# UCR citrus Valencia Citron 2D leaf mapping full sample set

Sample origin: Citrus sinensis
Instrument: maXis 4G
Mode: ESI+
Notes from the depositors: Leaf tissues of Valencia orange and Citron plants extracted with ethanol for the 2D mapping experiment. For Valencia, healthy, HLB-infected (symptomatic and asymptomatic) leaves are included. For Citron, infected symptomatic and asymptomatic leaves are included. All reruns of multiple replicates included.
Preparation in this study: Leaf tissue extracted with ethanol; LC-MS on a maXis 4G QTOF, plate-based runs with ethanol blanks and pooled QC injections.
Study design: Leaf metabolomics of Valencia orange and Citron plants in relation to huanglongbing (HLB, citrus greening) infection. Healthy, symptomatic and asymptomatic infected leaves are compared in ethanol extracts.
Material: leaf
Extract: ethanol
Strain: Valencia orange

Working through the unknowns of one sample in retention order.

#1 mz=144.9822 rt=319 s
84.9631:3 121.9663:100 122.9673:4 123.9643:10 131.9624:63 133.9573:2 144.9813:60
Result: Likely inorganic or metal-containing ion.

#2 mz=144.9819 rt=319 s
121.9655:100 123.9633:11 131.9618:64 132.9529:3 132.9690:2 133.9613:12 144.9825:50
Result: Likely inorganic or metal-containing ion.

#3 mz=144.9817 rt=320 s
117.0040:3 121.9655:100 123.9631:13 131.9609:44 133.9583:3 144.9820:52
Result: Likely inorganic or metal-containing ion.

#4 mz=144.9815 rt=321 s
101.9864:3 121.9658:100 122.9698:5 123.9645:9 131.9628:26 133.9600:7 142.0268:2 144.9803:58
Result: Likely inorganic or metal-containing ion.

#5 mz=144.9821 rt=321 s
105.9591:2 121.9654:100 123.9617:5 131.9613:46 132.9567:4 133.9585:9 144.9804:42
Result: Likely inorganic or metal-containing ion.

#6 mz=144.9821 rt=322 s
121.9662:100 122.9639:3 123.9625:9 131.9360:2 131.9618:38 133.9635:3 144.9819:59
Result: Likely inorganic or metal-containing ion.

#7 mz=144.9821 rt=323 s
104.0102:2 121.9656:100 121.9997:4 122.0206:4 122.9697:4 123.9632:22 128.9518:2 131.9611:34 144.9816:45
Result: Likely inorganic or metal-containing ion.

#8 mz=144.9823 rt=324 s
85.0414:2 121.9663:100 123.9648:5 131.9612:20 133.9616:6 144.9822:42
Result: Likely inorganic or metal-containing ion.

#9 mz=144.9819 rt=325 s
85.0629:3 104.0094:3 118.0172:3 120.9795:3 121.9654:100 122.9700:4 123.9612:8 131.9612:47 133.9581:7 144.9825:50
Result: Likely inorganic or metal-containing ion.

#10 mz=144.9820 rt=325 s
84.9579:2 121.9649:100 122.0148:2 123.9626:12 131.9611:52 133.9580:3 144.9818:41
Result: Likely inorganic or metal-containing ion.

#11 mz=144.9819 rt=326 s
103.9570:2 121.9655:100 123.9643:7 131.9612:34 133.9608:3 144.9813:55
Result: Likely inorganic or metal-containing ion.

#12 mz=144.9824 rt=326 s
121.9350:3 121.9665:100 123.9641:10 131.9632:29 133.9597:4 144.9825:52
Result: Likely inorganic or metal-containing ion.

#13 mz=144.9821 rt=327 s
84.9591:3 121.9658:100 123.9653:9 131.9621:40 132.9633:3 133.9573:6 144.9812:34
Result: Likely inorganic or metal-containing ion.

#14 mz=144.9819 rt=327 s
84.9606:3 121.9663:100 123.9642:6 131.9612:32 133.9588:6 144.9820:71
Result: Likely inorganic or metal-containing ion.

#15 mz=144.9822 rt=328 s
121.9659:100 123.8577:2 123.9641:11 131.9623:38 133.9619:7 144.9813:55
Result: Likely inorganic or metal-containing ion.

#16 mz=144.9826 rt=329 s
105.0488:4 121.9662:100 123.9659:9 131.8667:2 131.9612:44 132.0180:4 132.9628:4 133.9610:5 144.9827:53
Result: Likely inorganic or metal-containing ion.

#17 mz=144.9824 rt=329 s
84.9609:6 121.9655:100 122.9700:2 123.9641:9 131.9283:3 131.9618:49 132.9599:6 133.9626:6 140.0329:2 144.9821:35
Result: Likely inorganic or metal-containing ion.

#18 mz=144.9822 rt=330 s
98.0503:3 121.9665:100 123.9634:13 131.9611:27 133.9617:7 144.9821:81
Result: Likely inorganic or metal-containing ion.

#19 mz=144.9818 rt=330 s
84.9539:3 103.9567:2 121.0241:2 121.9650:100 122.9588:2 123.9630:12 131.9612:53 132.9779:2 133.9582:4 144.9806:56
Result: Likely inorganic or metal-containing ion.

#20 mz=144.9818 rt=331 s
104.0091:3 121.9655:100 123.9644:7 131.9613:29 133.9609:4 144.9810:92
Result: Likely inorganic or metal-containing ion.

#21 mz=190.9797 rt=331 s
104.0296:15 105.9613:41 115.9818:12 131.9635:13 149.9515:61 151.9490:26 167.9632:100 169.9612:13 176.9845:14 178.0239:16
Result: Likely inorganic or metal-containing ion. This scan alone may not settle the call.

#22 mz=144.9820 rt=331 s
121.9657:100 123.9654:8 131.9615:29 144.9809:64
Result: Likely inorganic or metal-containing ion.

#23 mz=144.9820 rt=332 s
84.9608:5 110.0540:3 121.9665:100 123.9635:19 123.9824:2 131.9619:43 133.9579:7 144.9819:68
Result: Likely inorganic or metal-containing ion.

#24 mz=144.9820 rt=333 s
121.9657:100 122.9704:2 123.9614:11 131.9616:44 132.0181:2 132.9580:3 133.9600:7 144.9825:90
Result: Likely inorganic or metal-containing ion.

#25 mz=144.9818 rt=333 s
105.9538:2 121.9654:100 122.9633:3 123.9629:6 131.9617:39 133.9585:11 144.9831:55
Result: Likely inorganic or metal-containing ion.

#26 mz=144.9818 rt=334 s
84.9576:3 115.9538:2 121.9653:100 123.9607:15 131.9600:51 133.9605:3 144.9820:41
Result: Likely inorganic or metal-containing ion.

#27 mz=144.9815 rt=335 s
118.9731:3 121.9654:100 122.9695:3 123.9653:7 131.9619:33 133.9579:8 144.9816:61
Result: Likely inorganic or metal-containing ion.

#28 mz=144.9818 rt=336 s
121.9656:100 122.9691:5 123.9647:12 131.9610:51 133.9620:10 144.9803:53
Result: Likely inorganic or metal-containing ion.

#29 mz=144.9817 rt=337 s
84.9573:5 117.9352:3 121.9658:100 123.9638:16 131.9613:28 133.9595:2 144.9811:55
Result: Likely inorganic or metal-containing ion.

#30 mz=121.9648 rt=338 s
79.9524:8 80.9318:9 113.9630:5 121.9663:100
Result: Likely inorganic or metal-containing ion.
